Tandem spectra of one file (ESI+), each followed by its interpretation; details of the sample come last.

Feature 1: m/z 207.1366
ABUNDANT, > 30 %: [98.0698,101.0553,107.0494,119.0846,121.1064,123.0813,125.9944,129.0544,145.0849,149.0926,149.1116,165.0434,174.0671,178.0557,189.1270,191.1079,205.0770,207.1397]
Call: Losses from the precursor: H2O to 189.1270. Fragments with one fitting formula: 107.0494 C7H7O+. No confident formula. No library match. Observed at 2.1 min.

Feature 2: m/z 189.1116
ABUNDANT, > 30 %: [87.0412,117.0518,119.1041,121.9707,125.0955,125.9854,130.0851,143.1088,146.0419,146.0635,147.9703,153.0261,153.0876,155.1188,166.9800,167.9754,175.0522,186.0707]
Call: Best ion formula, uncertain: C9H17O4+. This spectrum alone may not be enough to confirm it. Some main peaks are unassigned, so the spectrum may be mixed. Observed at 1.7 min.

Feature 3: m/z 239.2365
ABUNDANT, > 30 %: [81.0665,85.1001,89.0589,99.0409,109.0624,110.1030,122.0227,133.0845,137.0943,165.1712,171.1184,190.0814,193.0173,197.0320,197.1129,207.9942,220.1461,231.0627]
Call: Best ion formula, uncertain: C16H31O+. This scan alone may not settle the call. Some main peaks are unassigned, so the spectrum may be mixed. Observed at 1.8 min.

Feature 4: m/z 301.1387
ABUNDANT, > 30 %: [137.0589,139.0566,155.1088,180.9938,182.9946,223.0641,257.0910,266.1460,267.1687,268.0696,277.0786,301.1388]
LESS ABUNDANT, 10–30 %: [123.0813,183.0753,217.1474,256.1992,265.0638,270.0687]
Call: Fragments with one fitting formula: 123.0813 C8H11O+. No confident formula. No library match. Observed at 2.7 min.

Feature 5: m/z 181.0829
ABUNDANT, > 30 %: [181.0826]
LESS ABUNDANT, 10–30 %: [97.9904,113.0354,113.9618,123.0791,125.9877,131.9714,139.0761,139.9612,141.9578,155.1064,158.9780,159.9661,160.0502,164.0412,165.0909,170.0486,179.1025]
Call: Best ion formula, uncertain: C8H14NaO3+. Another ion of the same compound would help confirm this. Some main peaks are unassigned, so the spectrum may be mixed. Observed at 1.0 min.

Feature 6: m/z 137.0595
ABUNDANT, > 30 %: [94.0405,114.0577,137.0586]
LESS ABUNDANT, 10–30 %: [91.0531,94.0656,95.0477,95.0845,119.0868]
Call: Best ion formula, uncertain: C8H9O2+. Possibly formed in the source. Observed at 2.1 min.

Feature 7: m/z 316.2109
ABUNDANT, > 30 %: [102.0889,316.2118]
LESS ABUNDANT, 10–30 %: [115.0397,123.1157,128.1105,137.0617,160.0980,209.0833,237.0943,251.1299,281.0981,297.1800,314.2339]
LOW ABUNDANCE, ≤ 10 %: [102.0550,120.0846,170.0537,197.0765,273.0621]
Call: Fragments with one fitting formula: 115.0397 C5H7O3+, 102.0550 C4H8NO2+. No confident formula. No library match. Observed at 2.6 min.

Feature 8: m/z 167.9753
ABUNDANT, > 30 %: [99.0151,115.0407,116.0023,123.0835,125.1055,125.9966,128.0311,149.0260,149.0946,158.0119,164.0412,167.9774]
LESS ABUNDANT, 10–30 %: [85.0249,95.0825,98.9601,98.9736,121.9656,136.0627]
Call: No confident formula. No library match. Observed at 1.6 min.

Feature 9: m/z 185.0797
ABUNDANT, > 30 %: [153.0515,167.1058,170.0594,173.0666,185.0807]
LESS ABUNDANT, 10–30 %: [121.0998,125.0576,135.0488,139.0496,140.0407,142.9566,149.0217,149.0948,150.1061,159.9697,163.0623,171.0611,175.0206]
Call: Best ion formula, uncertain: C9H13O4+. This scan alone may not settle the call. Some main peaks are unassigned, so the spectrum may be mixed. Observed at 2.1 min.

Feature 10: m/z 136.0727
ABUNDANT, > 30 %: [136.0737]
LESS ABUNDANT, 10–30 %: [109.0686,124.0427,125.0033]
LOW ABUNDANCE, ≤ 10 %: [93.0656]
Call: Best ion formula, uncertain: C6H11NNaO+. This scan alone may not settle the call. Observed at 1.4 min.

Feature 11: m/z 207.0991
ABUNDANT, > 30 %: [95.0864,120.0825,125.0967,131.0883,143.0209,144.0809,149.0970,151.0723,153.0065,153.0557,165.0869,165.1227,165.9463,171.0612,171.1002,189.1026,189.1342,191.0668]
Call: Fragments with one fitting formula: 125.0967 C8H13O+, 95.0864 C7H11+. No confident formula. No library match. Observed at 1.1 min.

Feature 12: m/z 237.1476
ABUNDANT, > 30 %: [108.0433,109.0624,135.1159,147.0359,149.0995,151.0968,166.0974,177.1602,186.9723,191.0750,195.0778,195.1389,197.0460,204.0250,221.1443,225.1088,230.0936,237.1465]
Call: No confident formula. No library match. Observed at 2.6 min.

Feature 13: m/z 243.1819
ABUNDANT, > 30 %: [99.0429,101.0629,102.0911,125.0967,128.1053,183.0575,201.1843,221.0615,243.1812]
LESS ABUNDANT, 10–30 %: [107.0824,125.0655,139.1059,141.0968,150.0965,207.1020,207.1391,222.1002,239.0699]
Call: No confident formula. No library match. Observed at 2.3 min.

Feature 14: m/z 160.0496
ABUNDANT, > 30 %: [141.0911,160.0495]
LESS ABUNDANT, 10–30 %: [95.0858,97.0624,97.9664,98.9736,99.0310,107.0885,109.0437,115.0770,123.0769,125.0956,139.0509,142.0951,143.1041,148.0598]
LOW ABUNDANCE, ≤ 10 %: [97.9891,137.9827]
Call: No confident formula. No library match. Observed at 2.0 min.

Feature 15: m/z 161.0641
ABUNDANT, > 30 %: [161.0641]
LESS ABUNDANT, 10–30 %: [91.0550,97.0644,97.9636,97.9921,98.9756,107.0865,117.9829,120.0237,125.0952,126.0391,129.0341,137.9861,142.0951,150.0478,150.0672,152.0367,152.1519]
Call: No confident formula. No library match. Observed at 2.5 min.

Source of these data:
Listed for the study as a whole: Homo sapiens, environmental samples
Acquired on: maXis
Preparation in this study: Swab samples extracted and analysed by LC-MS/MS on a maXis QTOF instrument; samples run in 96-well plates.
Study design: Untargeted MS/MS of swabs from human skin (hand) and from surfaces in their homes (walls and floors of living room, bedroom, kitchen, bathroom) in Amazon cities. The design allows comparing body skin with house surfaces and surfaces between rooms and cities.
Run details: material: house wall surface
Title: Amazon skin and environmental samples
Accession: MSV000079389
